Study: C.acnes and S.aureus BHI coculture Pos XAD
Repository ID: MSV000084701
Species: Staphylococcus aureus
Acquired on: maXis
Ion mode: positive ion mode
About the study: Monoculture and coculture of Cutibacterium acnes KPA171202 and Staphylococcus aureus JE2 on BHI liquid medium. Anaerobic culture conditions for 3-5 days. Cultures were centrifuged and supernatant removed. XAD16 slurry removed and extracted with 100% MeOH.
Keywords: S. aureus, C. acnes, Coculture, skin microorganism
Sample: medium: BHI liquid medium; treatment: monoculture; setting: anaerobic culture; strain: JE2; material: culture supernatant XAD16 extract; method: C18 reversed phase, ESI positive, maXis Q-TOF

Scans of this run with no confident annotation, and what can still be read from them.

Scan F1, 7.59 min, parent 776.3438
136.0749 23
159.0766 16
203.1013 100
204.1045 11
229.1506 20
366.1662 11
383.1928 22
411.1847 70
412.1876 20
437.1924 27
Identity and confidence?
C35H50N7O13+; most likely C35H49N7O13 as [M+H]+. No structure assigned. Likely class: Polypeptides. (p = 0.87).
Peak formulas, by exact mass: 366.1662 = C18H20N7O2+; 203.1013 = C8H15N2O4+; 159.0766 = C6H11N2O3+; 136.0749 = C8H10NO+

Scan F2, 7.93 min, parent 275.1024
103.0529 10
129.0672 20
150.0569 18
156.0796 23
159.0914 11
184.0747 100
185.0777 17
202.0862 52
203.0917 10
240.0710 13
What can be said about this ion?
Ranked ion formulas (unconfirmed): C14H15N2O4+ (score 0.86, explains 52%). Top candidate: [M+H]+ of C14H14N2O4. Under C14H15N2O4+: assigned ions: 202.0862 C12H12NO2+, 184.0747 C12H10NO+, 159.0914 C10H11N2+, 156.0796 C11H10N+, 103.0529 C8H7+.

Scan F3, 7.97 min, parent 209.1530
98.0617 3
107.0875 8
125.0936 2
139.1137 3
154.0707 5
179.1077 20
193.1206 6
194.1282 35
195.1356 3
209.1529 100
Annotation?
Composition C13H21O2+; not identified further. This scan alone may not settle the call.

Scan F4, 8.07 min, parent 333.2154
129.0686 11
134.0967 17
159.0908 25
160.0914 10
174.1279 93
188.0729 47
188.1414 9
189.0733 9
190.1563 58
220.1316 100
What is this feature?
By mass alone: 159.0908 C10H11N2+, 129.0686 C10H9+.

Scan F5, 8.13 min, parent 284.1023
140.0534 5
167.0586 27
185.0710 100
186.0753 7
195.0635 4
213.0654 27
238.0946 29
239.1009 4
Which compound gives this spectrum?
C15H14N3O3+; most likely C15H13N3O3 as [M+H]+. No structure assigned. This scan alone may not settle the call. (p = 0.91).
Chance of each structure for C15H13N3O3 [M+H]+: 2-(9H-pyrido[3,4-b]indole-3-carbonylamino)propanoic acid, CC(NC(=O)c1cc2c(cn1)[nH]c1ccccc12)C(=O)O, p=0.26; CC(NC(=O)c1nccc2c1[nH]c1ccccc12)C(=O)O (in silico), p=0.13; none of these, p=0.61
Peak formulas, by exact mass: 213.0654 = C12H9N2O2+ loss of C3H5NO; 185.0710 = C11H9N2O+ loss of C4H5NO2; 167.0586 = C11H7N2+

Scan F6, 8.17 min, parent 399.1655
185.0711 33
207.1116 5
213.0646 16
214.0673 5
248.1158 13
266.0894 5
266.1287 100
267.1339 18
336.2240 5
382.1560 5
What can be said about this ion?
C20H23N4O5+; most likely C20H22N4O5 as [M+H]+. No structure assigned. This scan alone may not settle the call. (p = 0.92).
Chance of each structure for C20H22N4O5 [M+H]+: CC(C)C(NC(=O)c1cc2c(cn1)[nH]c1ccccc12)C(=O)NC(CO)C(=O)O (in silico), p=0.18; none of these, p=0.82
Peak formulas, by exact mass: 213.0646 = C12H9N2O2+; 207.1116 = C11H15N2O2+; 185.0711 = C11H9N2O+

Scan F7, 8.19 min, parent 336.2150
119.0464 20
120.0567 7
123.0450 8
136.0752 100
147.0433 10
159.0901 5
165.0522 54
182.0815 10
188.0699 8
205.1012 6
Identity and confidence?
[M+H]+ of C19H29NO4; a weak lead is C10:0 N-Acyl Tyrosine, CCCCCCCCCC(=O)NC(Cc1ccc(O)cc1)C(=O)O or something close to it. This scan alone may not settle the call. (p = 0.69).
Chance of each structure for C19H29NO4 [M+H]+: C10:0 N-Acyl Tyrosine, CCCCCCCCCC(=O)NC(Cc1ccc(O)cc1)C(=O)O, p=0.39; none of these, p=0.61
Peak formulas, by exact mass: 205.1012 = C16H13+; 147.0433 = C9H7O2+; 136.0752 = C8H10NO+

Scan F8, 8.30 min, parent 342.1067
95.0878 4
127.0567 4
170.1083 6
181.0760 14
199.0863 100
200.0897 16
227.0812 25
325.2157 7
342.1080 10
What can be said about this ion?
C17H16N3O5+; most likely C17H15N3O5 as [M+H]+. No structure assigned. This scan alone may not settle the call. (p = 0.82).
Chance of each structure for C17H15N3O5 [M+H]+: Cc1nc(C(=O)NC(CC(=O)O)C(=O)O)cc2c1[nH]c1ccccc12 (in silico), p=0.14; none of these, p=0.86
Peak formulas, by exact mass: 342.1080 = C17H16N3O5+ precursor; 227.0812 = C13H11N2O2+; 199.0863 = C12H11N2O+; 181.0760 = C12H9N2+

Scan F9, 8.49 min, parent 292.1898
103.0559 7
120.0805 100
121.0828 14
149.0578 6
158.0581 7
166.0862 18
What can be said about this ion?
C17H26NO3+; most likely C17H25NO3 as [M+H]+. No structure assigned. Likely class: Carboxylic acids and derivatives. This scan alone may not settle the call. (p = 0.92).
Peak formulas, by exact mass: 166.0862 = C9H12NO2+; 120.0805 = C8H10N+

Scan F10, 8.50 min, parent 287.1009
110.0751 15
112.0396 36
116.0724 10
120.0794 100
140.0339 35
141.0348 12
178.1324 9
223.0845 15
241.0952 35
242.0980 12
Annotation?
Mass differences fit CH2O2 to 241.0952, CH2O2 + H2O to 223.0845. By mass alone: 140.0339 C6H6NO3+.

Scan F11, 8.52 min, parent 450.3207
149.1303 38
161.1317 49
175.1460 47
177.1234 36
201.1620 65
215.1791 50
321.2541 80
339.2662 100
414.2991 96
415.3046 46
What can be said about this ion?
Composition C26H44NO5+; not identified further. This scan alone may not settle the call.

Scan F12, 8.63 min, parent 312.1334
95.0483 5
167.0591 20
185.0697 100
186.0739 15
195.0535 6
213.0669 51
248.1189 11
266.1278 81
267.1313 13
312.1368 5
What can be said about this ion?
C17H18N3O3+; most likely C17H17N3O3 as [M+H]+. No structure assigned. This scan alone may not settle the call. (p = 0.93).
Chance of each structure for C17H17N3O3 [M+H]+: CC(C)C(NC(=O)c1cc2c(cn1)[nH]c1ccccc12)C(=O)O, p=0.28; CC(C)C(NC(=O)c1nccc2c1[nH]c1ccccc12)C(=O)O (in silico), p=0.08; none of these, p=0.64
Peak formulas, by exact mass: 266.1278 = C16H16N3O+ loss of CH2O2; 195.0535 = C12H7N2O+; 185.0697 = C11H9N2O+; 167.0591 = C11H7N2+; 95.0483 = C6H7O+

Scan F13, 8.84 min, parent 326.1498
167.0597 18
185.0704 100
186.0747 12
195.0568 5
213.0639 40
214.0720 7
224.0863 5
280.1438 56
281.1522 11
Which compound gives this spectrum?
[M+H]+ of C18H19N3O3; a weak lead is CC(C)CC(NC(=O)c1cc2c(cn1)[nH]c1ccccc12)C(=O)O or something close to it. Likely class: Carboxylic acids and derivatives. (p = 0.51).
Chance of each structure for C18H19N3O3 [M+H]+: CC(C)CC(NC(=O)c1cc2c(cn1)[nH]c1ccccc12)C(=O)O, p=0.51; CCC(C)C(NC(=O)c1cc2c(cn1)[nH]c1ccccc12)C(=O)O, p=0.07; none of these, p=0.42
Peak formulas, by exact mass: 281.1522 = C17H19N3O+•; 280.1438 = C17H18N3O+ loss of CH2O2; 213.0639 = C12H9N2O2+; 185.0704 = C11H9N2O+; 167.0597 = C11H7N2+

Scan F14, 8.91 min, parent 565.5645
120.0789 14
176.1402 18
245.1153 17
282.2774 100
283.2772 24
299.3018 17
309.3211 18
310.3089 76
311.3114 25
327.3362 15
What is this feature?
Best ion formula, uncertain: C36H73N2O2+. (p = 0.79).
Chance of each structure for C36H72N2O2 [M+H]+: N-[2-(hexadecanoylamino)ethyl]octadecanamide, CCCCCCCCCCCCCCCCCC(=O)NCCNC(=O)CCCCCCCCCCCCCCC, p=0.15; N-[4-(hexadecanoylamino)butyl]hexadecanamide, CCCCCCCCCCCCCCCC(=O)NCCCCNC(=O)CCCCCCCCCCCCCCC, p=0.07; none of these, p=0.78
Peak formulas, by exact mass: 327.3362 = C20H43N2O+; 310.3089 = C20H40NO+; 282.2774 = C18H36NO+

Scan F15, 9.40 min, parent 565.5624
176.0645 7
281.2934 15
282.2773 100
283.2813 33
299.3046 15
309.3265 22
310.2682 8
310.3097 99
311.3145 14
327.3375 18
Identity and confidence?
[M+H]+ of C36H72N2O2; a weak lead is N-[2-(hexadecanoylamino)ethyl]octadecanamide, CCCCCCCCCCCCCCCCCC(=O)NCCNC(=O)CCCCCCCCCCCCCCC or something close to it. This scan alone may not settle the call. (p = 0.63).
Chance of each structure for C36H72N2O2 [M+H]+: N-[2-(hexadecanoylamino)ethyl]octadecanamide, CCCCCCCCCCCCCCCCCC(=O)NCCNC(=O)CCCCCCCCCCCCCCC, p=0.63; none of these, p=0.37
Peak formulas, by exact mass: 310.3097 = C20H40NO+; 309.3265 = C20H41N2+; 299.3046 = C18H39N2O+; 282.2773 = C18H36NO+; 281.2934 = C18H37N2+

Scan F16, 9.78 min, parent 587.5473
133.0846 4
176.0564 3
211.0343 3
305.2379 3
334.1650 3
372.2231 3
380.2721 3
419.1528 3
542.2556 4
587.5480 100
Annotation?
Composition C36H72N2NaO2+; not identified further. This ion alone may not settle the call.

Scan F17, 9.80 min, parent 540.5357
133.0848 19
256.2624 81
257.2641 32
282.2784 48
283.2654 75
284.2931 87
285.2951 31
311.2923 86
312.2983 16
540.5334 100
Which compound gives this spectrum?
Best ion formula, uncertain: C34H70NO3+. This scan alone may not settle the call. (p = 0.82).
Peak formulas, by exact mass: 540.5334 = C34H70NO3+ precursor; 311.2923 = C20H39O2+; 284.2931 = C18H38NO+; 282.2784 = C18H36NO+; 256.2624 = C16H34NO+

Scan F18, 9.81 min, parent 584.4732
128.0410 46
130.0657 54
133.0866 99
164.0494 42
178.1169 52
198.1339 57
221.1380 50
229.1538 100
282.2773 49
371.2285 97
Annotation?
Best ion formula, uncertain: C30H66NO9+. This scan alone may not settle the call. Much of the strong signal is not assigned to this ion.

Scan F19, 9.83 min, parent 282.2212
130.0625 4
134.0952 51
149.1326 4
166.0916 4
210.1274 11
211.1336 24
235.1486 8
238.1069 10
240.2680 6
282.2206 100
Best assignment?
C20H28N+; most likely C20H27N as [M+H]+. No structure assigned. This scan alone may not settle the call. (p = 0.75).
Chance of each structure for C20H27N [M+H]+: DBDPA, CC(C)(C)c1ccc(Nc2ccc(C(C)(C)C)cc2)cc1, p=0.27; N-phenyl-4-(2,4,4-trimethylpentan-2-yl)aniline, CC(C)(C)CC(C)(C)c1ccc(Nc2ccccc2)cc1, p=0.15; none of these, p=0.58
Peak formulas, by exact mass: 282.2206 = C20H28N+ precursor; 211.1336 = C15H17N+•; 210.1274 = C15H16N+ loss of C5H12; 149.1326 = C11H17+; 134.0952 = C9H12N+

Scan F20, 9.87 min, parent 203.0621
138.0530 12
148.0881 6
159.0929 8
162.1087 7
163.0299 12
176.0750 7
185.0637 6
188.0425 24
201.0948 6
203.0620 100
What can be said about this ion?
Composition C11H11N2S+; not identified further. This scan alone may not settle the call.

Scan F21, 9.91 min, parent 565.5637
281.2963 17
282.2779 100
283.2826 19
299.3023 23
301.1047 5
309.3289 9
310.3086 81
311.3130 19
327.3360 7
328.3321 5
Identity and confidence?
[M+H]+ of C36H72N2O2; a weak lead is N-[2-(hexadecanoylamino)ethyl]octadecanamide, CCCCCCCCCCCCCCCCCC(=O)NCCNC(=O)CCCCCCCCCCCCCCC or something close to it. This scan alone may not settle the call. (p = 0.67).
Chance of each structure for C36H72N2O2 [M+H]+: N-[2-(hexadecanoylamino)ethyl]octadecanamide, CCCCCCCCCCCCCCCCCC(=O)NCCNC(=O)CCCCCCCCCCCCCCC, p=0.67; none of these, p=0.33
Peak formulas, by exact mass: 327.3360 = C20H43N2O+; 310.3086 = C20H40NO+; 282.2779 = C18H36NO+

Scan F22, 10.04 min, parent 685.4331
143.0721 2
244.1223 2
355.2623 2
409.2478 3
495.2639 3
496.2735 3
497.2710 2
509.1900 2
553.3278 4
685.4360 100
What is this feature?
Best ion formula, uncertain: C42H63NaO4P+. This ion alone may not settle the call.

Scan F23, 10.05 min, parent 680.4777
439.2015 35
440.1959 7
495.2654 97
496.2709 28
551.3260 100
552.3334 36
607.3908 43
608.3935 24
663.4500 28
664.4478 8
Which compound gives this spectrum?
[M+NH4]+ of C42H63O4P, probably Tris(2,4-di-tert-butylphenyl)phosphate, CC(C)(C)c1ccc(OP(=O)(Oc2ccc(C(C)(C)C)cc2C(C)(C)C)Oc2ccc(C(C)(C)C)cc2C(C)(C)C)c(C(C)(C)C)c1. Likely class: Organic phosphoric acids and derivatives. (p = 0.78).
Chance of each structure for C42H63O4P [M+NH4]+: Tris(2,4-di-tert-butylphenyl)phosphate, CC(C)(C)c1ccc(OP(=O)(Oc2ccc(C(C)(C)C)cc2C(C)(C)C)Oc2ccc(C(C)(C)C)cc2C(C)(C)C)c(C(C)(C)C)c1, p=0.78; none of these, p=0.22
Peak formulas, by exact mass: 664.4478 = C41H63NO4P+ loss of CH4; 663.4500 = C42H64O4P+ loss of NH3; 608.3935 = C38H57O4P+•; 607.3908 = C38H56O4P+ loss of C4H11N; 552.3334 = C34H49O4P+•; 551.3260 = C34H48O4P+; 495.2654 = C30H40O4P+; 440.1959 = C25H31NO4P+; 439.2015 = C26H32O4P+

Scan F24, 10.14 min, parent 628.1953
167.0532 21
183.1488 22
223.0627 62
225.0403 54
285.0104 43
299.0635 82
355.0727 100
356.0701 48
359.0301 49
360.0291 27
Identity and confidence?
Likely siloxane background ion. (p = 0.95)

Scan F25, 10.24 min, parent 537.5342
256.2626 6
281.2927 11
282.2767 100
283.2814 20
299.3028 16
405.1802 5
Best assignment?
[M+H]+ of C34H68N2O2; a weak lead is N-[2-(hexadecanoylamino)ethyl]hexadecanamide, CCCCCCCCCCCCCCCC(=O)NCCNC(=O)CCCCCCCCCCCCCCC or something close to it. Likely class: Fatty Acyls. This scan alone may not settle the call. (p = 0.59).
Chance of each structure for C34H68N2O2 [M+H]+: N-[2-(hexadecanoylamino)ethyl]hexadecanamide, CCCCCCCCCCCCCCCC(=O)NCCNC(=O)CCCCCCCCCCCCCCC, p=0.59; none of these, p=0.41
Peak formulas, by exact mass: 282.2767 = C18H36NO+; 281.2927 = C18H37N2+; 256.2626 = C16H34NO+

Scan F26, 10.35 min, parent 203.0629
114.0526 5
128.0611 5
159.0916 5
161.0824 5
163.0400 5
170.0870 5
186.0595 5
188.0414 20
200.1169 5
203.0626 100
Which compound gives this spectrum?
Composition C11H11N2S+; not identified further. This scan alone may not settle the call.

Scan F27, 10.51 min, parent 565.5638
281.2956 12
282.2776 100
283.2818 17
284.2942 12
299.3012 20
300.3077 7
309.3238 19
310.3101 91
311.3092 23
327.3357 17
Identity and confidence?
Best ion formula, uncertain: C36H73N2O2+. This scan alone may not settle the call. (p = 0.89).
Chance of each structure for C36H72N2O2 [M+H]+: N-[2-(hexadecanoylamino)ethyl]octadecanamide, CCCCCCCCCCCCCCCCCC(=O)NCCNC(=O)CCCCCCCCCCCCCCC, p=0.16; N-[4-(hexadecanoylamino)butyl]hexadecanamide, CCCCCCCCCCCCCCCC(=O)NCCCCNC(=O)CCCCCCCCCCCCCCC, p=0.08; none of these, p=0.76
Peak formulas, by exact mass: 327.3357 = C20H43N2O+; 310.3101 = C20H40NO+; 309.3238 = C20H41N2+; 284.2942 = C18H38NO+; 282.2776 = C18H36NO+

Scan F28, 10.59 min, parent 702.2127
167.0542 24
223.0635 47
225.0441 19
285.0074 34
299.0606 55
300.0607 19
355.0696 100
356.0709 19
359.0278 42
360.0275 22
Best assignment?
Likely siloxane background ion. (p = 0.95)

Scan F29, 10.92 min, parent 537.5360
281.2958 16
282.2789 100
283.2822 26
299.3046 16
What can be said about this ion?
Ranked ion formulas (unconfirmed): C34H69N2O2+ (score 0.15, explains 41%).

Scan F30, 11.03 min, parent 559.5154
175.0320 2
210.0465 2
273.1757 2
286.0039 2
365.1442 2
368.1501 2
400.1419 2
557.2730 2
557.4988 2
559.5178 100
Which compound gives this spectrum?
Best ion formula, uncertain: C34H68N2NaO2+. This ion alone may not settle the call.

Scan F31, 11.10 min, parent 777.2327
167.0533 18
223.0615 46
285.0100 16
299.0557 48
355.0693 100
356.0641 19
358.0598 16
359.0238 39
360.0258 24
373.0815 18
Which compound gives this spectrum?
Likely siloxane background ion. (p = 0.95)

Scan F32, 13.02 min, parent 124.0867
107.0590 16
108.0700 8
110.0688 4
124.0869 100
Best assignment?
C6H10N3+; most likely C6H9N3 as [M+H]+. No structure assigned. (p = 0.90).
Chance of each structure: benzene-1,3,5-triamine, Nc1cc(N)cc(N)c1 as [M+H]+, p=0.37; benzene-1,2,4-triamine, Nc1ccc(N)c(N)c1 as [M+H]+, p=0.24; 2-methyliminopyridin-1-amine, CNc1cccc[n+]1N as [M]+, p=0.04; none of these, p=0.35
Peak formulas, by exact mass: 124.0869 = C6H10N3+ precursor; 107.0590 = C6H7N2+ loss of NH3

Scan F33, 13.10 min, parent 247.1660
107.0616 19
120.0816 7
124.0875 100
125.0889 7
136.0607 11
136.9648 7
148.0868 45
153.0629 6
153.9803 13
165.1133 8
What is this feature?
Best ion formula, uncertain: C12H19N6+. This scan alone may not settle the call.

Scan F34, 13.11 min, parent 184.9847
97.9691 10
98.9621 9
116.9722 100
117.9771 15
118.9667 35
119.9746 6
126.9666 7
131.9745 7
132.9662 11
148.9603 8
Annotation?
Likely inorganic or metal-containing ion. (p = 0.80)

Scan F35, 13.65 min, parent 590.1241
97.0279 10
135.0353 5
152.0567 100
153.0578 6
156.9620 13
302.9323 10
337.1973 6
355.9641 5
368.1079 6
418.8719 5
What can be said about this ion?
[M+H]+ of C19H24N7O13P; a weak lead is Nc1nc2c(ncn2C2OC(COP(=O)(O)OCC3OC(n4ccc(=O)[nH]c4=O)C(O)C3O)C(O)C2O)c(=O)[nH]1 or something close to it. Likely class: Purine nucleotides. (p = 0.51).
Chance of each structure for C19H24N7O13P [M+H]+: Nc1nc2c(ncn2C2OC(CO)C(OP(=O)(O)OCC3OC(n4ccc(=O)[nH]c4=O)C(O)C3O)C2O)c(=O)[nH]1, p=0.10; N=c1nc(O)c2ncn(C3OC(COP(=O)(O)OC4C(O)C(CO)OC4n4ccc(O)nc4=O)C(O)C3O)c2[nH]1, p=0.06; Nc1nc2c(ncn2C2OC(COP(=O)(O)OC3C(CO)OC(n4ccc(=O)[nH]c4=O)C3O)C(O)C2O)c(=O)[nH]1, p=0.05; Nc1nc2c(ncn2C2OC(COP(=O)(O)OCC3OC(n4ccc(=O)[nH]c4=O)C(O)C3O)C(O)C2O)c(=O)[nH]1, p=0.04; none of these, p=0.75
Peak formulas, by exact mass: 97.0279 = C5H5O2+
